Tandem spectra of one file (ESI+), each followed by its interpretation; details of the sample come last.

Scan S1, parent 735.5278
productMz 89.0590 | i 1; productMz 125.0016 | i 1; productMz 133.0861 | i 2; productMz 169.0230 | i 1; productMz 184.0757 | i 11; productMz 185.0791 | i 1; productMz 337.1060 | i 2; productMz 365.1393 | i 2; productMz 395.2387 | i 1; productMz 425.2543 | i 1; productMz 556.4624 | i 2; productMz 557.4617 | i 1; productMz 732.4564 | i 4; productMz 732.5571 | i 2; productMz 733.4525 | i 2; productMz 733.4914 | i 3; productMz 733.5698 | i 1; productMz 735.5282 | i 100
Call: Small ions: 169.0230 C6H5N2O4+, 89.0590 C4H9O2+. Elutes at 8.4 min.

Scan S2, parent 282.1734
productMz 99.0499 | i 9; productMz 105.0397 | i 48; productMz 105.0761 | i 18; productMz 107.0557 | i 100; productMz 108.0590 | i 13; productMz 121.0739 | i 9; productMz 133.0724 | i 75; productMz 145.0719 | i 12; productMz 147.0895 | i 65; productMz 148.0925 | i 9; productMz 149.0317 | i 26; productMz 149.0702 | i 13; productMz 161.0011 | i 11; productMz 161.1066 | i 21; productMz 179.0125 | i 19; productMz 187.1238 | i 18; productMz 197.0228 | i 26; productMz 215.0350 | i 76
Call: Ion formula probably C15H24NO4+. Some main peaks are unassigned, so the spectrum may be mixed. Elutes at 4.0 min.

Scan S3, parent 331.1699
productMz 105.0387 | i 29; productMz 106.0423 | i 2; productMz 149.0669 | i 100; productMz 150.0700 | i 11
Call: Ranked ion formulas (unconfirmed): C15H27N2O4S+ (score 0.09, explains 88%). Elutes at 3.3 min.

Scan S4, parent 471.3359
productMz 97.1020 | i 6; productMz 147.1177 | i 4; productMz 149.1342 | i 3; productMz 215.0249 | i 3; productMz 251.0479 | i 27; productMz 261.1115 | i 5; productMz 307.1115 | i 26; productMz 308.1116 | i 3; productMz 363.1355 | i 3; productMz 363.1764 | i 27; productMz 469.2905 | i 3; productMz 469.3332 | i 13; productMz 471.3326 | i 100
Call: Small ions: 149.1342 C11H17+, 97.1020 C7H13+. Elutes at 8.2 min.

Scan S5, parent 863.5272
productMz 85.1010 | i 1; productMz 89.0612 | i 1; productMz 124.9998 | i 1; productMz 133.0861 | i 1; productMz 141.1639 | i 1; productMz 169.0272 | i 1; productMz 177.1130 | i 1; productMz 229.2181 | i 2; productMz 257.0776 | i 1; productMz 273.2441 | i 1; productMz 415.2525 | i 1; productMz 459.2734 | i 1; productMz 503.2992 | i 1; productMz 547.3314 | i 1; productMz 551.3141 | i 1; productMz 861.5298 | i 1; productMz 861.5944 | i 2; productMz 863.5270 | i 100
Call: Small ions: 141.1639 C10H21+, 89.0612 C4H9O2+, 85.1010 C6H13+. Elutes at 8.7 min.

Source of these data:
Sample origin: Homo sapiens
Acquired on: maXis
Preparation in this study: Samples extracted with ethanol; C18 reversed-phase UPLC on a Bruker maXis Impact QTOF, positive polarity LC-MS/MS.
Material: oral cavity swab
Clinical group: healthy late preterm infant
Method: C18 RP-UPLC maXis Impact positive mode
Keywords: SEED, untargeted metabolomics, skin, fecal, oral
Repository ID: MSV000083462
